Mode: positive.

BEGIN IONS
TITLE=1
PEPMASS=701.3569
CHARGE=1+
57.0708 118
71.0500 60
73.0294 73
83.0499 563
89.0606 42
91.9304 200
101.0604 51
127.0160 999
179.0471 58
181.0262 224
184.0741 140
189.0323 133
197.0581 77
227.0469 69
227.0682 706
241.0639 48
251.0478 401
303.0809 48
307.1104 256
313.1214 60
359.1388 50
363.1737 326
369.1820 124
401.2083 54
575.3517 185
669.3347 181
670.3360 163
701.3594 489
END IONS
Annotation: Ion C35H59O10P2+, likely [M+H]+ of C35H58O10P2; structure open. Estimated probability 0.81. Observed at 294 s.
Annotated peaks: 57.0708 C4H9+; 71.0500 C4H7O+; 73.0294 C3H5O2+; 83.0499 C5H7O+; 101.0604 C5H9O2+; 127.0160 C2H8O4P+; 179.0471 C6H12O4P+; 181.0262 C5H10O5P+; 189.0323 C7H10O4P+; 197.0581 C6H14O5P+; 227.0469 C10H12O4P+; 227.0682 C7H16O6P+; 241.0639 C11H14O4P+; 313.1214 C15H22O5P+; 401.2083 C20H34O6P+; 669.3347 C34H55O9P2+ loss of CH4O; 701.3594 precursor
Ranked candidates for C35H58O10P2 [M+H]+: COP(=O)(OC)OCC(CO)(CO)COP(=O)(Oc1ccc(C(C)(C)C)cc1C(C)(C)C)Oc1ccc(C(C)(C)C)cc1C(C)(C)C (in silico), p=0.20; none of these, p=0.80

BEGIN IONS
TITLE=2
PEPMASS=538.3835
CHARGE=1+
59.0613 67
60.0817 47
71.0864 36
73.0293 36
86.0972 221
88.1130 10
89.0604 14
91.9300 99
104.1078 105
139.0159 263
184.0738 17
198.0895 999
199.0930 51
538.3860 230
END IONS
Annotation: Ion C27H57NO7P+, likely [M+H]+ of C27H56NO7P; structure open. Class: Glycerophospholipids. Estimated probability 0.86. Observed at 294 s.
Annotated peaks: 60.0817 C3H10N+; 86.0972 C5H12N+; 104.1078 C5H14NO+; 139.0159 C3H8O4P+; 198.0895 C6H17NO4P+; 538.3860 precursor
Ranked candidates: CCCCCCCCCCCCCCCCOCC(COP(=O)(OC)OCC[N+](C)(C)C)OC(C)=O as [M]+, p=0.12; CCCCCCCCCCCCCCCCCC(=O)OCC(O)COP(=O)([O-])OCCC[N+](C)(C)C as [M+H]+, p=0.05; CCCCCCCCCCCCCCCCCC(=O)OCC(COP(=O)(O)OCC[N+](C)(C)C)OC as [M+H]+, p=0.03; none of these, p=0.80

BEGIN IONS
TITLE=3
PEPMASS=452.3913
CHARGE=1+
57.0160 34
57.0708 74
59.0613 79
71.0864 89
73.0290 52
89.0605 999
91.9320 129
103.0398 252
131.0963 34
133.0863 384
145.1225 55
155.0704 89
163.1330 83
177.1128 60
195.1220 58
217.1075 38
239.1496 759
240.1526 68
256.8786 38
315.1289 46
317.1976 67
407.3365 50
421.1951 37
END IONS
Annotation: [M+NH4]+ of C24H50O6; probably CCCCCCCCCCCCCCOCCOCCOCCOCCOCCO or a near isomer. Class: Organooxygen compounds. Estimated probability 0.72. Observed at 295 s.
Annotated peaks: 57.0708 C4H9+; 71.0864 C5H11+; 73.0290 C3H5O2+; 103.0398 C4H7O3+; 145.1225 C8H17O2+; 155.0704 C8H11O3+; 163.1330 C8H19O3+; 239.1496 C10H23O6+; 407.3365 C22H47O6+ loss of C2H7N
Ranked candidates for C24H50O6 [M+NH4]+: CCCCCCCCCCCCCCOCCOCCOCCOCCOCCO, p=0.72; none of these, p=0.28

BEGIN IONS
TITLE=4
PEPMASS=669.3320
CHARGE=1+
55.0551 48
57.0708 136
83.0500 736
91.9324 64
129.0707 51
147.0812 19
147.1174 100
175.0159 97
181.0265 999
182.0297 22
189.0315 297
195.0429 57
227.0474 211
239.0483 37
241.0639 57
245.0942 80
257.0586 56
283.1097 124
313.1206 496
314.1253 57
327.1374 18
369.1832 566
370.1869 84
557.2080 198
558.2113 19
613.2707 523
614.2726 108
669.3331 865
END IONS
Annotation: Ion C34H55O9P2+, likely [M+H]+ of C34H54O9P2; structure open. Estimated probability 0.85. Observed at 297 s.
Annotated peaks: 55.0551 C4H7+; 57.0708 C4H9+; 83.0500 C5H7O+; 129.0707 C10H9+; 147.1174 C11H15+; 175.0159 C6H8O4P+; 181.0265 C5H10O5P+; 189.0315 C7H10O4P+; 195.0429 C6H12O5P+; 227.0474 C10H12O4P+; 241.0639 C11H14O4P+; 245.0942 C11H18O4P+; 257.0586 C11H14O5P+; 283.1097 C14H20O4P+; 313.1206 C15H22O5P+; 369.1832 C19H30O5P+; 557.2080 C26H39O9P2+; 613.2707 C30H47O9P2+ loss of C4H8; 669.3331 precursor
Ranked candidates for C34H54O9P2 [M+H]+: COP(=O)(OCC1(CO)COP(=O)(Oc2ccc(C(C)(C)C)cc2C(C)(C)C)OC1)Oc1ccc(C(C)(C)C)cc1C(C)(C)C (in silico), p=0.19; none of these, p=0.81

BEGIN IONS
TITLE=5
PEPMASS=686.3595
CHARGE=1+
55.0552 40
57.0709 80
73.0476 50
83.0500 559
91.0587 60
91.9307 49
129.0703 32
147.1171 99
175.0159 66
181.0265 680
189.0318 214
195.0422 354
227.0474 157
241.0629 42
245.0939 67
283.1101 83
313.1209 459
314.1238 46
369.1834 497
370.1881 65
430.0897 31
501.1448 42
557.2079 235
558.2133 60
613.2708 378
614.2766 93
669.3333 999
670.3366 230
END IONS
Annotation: Ion C34H58NO9P2+, likely [M+NH4]+ of C34H54O9P2; structure open. Estimated probability 0.78. Observed at 297 s.
Annotated peaks: 55.0552 C4H7+; 57.0709 C4H9+; 83.0500 C5H7O+; 147.1171 C11H15+; 175.0159 C6H8O4P+; 181.0265 C5H10O5P+; 189.0318 C7H10O4P+; 195.0422 C6H12O5P+; 227.0474 C10H12O4P+; 241.0629 C11H14O4P+; 245.0939 C11H18O4P+; 283.1101 C14H20O4P+; 313.1209 C15H22O5P+; 369.1834 C19H30O5P+; 501.1448 C22H31O9P2+; 557.2079 C26H39O9P2+; 613.2708 C30H47O9P2+ loss of C4H11N; 669.3333 C34H55O9P2+ loss of NH3

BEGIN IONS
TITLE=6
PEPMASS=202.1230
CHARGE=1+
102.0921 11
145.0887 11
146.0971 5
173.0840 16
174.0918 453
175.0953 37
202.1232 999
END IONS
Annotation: [M+H]+ of C13H15NO; best candidate, uncertain: 6-ethoxy-2,4-dimethylquinoline, CCOc1ccc2nc(C)cc(C)c2c1. Class: Quinolines and derivatives. Estimated probability 0.67. Observed at 298 s.
Annotated peaks: 174.0918 C11H12NO+ loss of C2H4; 202.1232 precursor
Ranked candidates for C13H15NO [M+H]+: 6-ethoxy-2,4-dimethylquinoline, CCOc1ccc2nc(C)cc(C)c2c1, p=0.67; none of these, p=0.33

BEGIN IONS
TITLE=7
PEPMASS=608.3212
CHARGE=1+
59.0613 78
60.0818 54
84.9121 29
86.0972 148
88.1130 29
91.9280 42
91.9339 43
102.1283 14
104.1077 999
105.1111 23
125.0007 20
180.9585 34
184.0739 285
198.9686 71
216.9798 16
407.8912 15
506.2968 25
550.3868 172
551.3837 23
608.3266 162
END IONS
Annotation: Fragments with one fitting formula: 104.1077 C5H14NO+, 86.0972 C5H12N+, 60.0818 C3H10N+, 59.0613 C2H7N2+. Often a marker: 104.1077 (choline); isomers are possible. Candidate ion formulas, none certain: C28H51NO11P+ 0.19. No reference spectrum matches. Observed at 305 s.

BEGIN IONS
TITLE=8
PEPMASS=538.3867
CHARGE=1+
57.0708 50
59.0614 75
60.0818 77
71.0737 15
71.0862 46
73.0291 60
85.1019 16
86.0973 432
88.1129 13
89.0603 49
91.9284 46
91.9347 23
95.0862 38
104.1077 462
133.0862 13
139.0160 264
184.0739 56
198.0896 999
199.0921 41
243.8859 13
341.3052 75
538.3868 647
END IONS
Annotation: Ion C27H57NO7P+, likely [M+H]+ of C27H56NO7P; structure open. Class: Glycerophospholipids. Estimated probability 0.86. Observed at 306 s.
Annotated peaks: 57.0708 C4H9+; 60.0818 C3H10N+; 71.0862 C5H11+; 73.0291 C3H5O2+; 86.0973 C5H12N+; 104.1077 C5H14NO+; 139.0160 C3H8O4P+; 198.0896 C6H17NO4P+; 341.3052 C21H41O3+; 538.3868 precursor
Ranked candidates: CCCCCCCCCCCCCCCCOCC(COP(=O)(OC)OCC[N+](C)(C)C)OC(C)=O as [M]+, p=0.12; CCCCCCCCCCCCCCCCCC(=O)OCC(O)COP(=O)([O-])OCCC[N+](C)(C)C as [M+H]+, p=0.05; CCCCCCCCCCCCCCCCCC(=O)OCC(COP(=O)(O)OCC[N+](C)(C)C)OC as [M+H]+, p=0.03; none of these, p=0.80

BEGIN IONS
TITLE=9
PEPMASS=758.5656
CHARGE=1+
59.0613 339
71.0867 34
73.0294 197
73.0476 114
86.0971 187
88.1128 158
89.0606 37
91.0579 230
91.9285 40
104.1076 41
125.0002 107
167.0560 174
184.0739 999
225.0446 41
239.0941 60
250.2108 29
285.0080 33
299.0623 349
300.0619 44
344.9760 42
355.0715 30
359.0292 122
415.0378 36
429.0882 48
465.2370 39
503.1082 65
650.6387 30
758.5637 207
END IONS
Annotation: Fragments with one fitting formula: 88.1128 C5H14N+, 86.0971 C5H12N+, 73.0294 C3H5O2+, 59.0613 C2H7N2+. Formula: undetermined. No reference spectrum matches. Observed at 307 s.

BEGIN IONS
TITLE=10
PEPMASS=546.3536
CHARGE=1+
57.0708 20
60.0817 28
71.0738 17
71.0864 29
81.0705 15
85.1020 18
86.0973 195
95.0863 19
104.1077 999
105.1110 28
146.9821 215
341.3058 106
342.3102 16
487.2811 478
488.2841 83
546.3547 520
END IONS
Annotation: Ion C26H54NNaO7P+, likely [M+Na]+ of C26H54NO7P; structure open. Estimated probability 0.99. Observed at 307 s.
Annotated peaks: 86.0973 C5H12N+; 104.1077 C5H14NO+; 146.9821 C2H5NaO4P+; 341.3058 C21H41O3+; 487.2811 C23H45NaO7P+ loss of C3H9N; 546.3547 precursor

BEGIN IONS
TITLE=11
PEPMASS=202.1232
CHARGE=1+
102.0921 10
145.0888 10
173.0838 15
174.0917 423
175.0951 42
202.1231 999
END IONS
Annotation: [M+H]+ of C13H15NO; best candidate, uncertain: 6-ethoxy-2,4-dimethylquinoline, CCOc1ccc2nc(C)cc(C)c2c1. Class: Quinolines and derivatives. Estimated probability 0.67. Observed at 307 s.
Annotated peaks: 174.0917 C11H12NO+ loss of C2H4; 202.1231 precursor
Ranked candidates for C13H15NO [M+H]+: 6-ethoxy-2,4-dimethylquinoline, CCOc1ccc2nc(C)cc(C)c2c1, p=0.67; none of these, p=0.33

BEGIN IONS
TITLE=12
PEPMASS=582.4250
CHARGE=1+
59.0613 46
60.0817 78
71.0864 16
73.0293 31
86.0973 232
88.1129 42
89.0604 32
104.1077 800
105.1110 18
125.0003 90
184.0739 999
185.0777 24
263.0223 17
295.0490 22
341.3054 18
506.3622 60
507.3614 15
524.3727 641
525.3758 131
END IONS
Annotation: Fragments with one fitting formula: 104.1077 C5H14NO+, 86.0973 C5H12N+, 60.0817 C3H10N+. Often a marker: 104.1077 (choline); isomers are possible. Formula: undetermined. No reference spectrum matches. Observed at 308 s.

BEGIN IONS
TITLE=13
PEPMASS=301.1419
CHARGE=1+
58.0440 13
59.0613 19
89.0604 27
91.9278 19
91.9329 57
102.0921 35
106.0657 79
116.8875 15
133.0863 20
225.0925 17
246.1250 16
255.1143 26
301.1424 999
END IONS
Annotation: Fragments with one fitting formula: 106.0657 C7H8N+, 89.0604 C4H9O2+, 59.0613 C2H7N2+. Often a marker: 89.0604 (polyethylene glycol unit); isomers are possible. Formula: undetermined. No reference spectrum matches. Observed at 309 s.

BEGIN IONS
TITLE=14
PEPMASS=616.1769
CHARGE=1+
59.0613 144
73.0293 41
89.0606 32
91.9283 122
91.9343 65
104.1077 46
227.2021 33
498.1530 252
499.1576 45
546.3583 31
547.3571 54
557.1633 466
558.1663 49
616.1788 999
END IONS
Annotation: Fragments with one fitting formula: 104.1077 C5H14NO+, 89.0606 C4H9O2+, 73.0293 C3H5O2+, 59.0613 C2H7N2+. Formula: undetermined. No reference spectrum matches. Observed at 310 s.

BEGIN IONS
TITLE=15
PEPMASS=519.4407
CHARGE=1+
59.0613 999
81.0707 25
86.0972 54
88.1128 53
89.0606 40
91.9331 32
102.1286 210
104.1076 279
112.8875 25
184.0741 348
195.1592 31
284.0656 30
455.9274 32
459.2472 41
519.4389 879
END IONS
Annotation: Fragments with one fitting formula: 104.1076 C5H14NO+, 102.1286 C6H16N+, 88.1128 C5H14N+, 86.0972 C5H12N+, 59.0613 C2H7N2+. Often a marker: 104.1076 (choline); isomers are possible. Formula: undetermined. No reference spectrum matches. Observed at 311 s.

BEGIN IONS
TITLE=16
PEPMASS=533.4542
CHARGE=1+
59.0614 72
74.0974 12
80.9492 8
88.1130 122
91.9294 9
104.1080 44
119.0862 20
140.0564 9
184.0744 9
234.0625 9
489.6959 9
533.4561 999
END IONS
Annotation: Composition C32H62NaO4+; not identified further. This ion alone may not settle the call. Observed at 317 s.

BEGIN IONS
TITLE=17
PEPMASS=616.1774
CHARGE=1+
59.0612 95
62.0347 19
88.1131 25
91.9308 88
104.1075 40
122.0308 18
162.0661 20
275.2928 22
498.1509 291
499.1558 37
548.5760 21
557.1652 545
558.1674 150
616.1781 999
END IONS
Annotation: Fragments with one fitting formula: 104.1075 C5H14NO+, 59.0612 C2H7N2+. Formula: undetermined. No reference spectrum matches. Observed at 319 s.

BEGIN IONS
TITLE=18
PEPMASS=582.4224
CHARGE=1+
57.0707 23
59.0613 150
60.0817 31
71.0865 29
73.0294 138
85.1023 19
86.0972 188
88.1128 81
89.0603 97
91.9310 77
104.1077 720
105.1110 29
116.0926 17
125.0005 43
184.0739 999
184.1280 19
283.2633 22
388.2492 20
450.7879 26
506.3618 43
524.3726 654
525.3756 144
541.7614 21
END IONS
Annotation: Fragments with one fitting formula: 104.1077 C5H14NO+, 89.0603 C4H9O2+, 88.1128 C5H14N+, 86.0972 C5H12N+, 73.0294 C3H5O2+, 59.0613 C2H7N2+. Often a marker: 104.1077 (choline); isomers are possible. Formula: undetermined. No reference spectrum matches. Observed at 321 s.

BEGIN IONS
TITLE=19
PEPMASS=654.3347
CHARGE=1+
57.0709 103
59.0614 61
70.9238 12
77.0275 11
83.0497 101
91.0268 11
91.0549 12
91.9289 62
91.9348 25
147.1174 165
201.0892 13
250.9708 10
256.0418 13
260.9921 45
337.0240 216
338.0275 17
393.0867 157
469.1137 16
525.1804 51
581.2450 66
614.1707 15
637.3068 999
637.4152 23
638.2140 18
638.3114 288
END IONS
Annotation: [M+NH4]+ of C33H50O8P2; best candidate, uncertain: CC(C)(C)c1ccc(OP2(=O)OCC3(CO2)COP(=O)(Oc2ccc(C(C)(C)C)cc2C(C)(C)C)OC3)c(C(C)(C)C)c1. Estimated probability 0.62. Observed at 323 s.
Annotated peaks: 57.0709 C4H9+; 83.0497 C5H7O+; 147.1174 C11H15+; 393.0867 C15H23O8P2+; 525.1804 C25H35O8P2+; 581.2450 C29H43O8P2+ loss of C4H11N; 637.3068 C33H51O8P2+ loss of NH3
Ranked candidates for C33H50O8P2 [M+NH4]+: CC(C)(C)c1ccc(OP2(=O)OCC3(CO2)COP(=O)(Oc2ccc(C(C)(C)C)cc2C(C)(C)C)OC3)c(C(C)(C)C)c1, p=0.62; none of these, p=0.38

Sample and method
Species: Homo sapiens
Acquired on: Q-Exactive
Preparation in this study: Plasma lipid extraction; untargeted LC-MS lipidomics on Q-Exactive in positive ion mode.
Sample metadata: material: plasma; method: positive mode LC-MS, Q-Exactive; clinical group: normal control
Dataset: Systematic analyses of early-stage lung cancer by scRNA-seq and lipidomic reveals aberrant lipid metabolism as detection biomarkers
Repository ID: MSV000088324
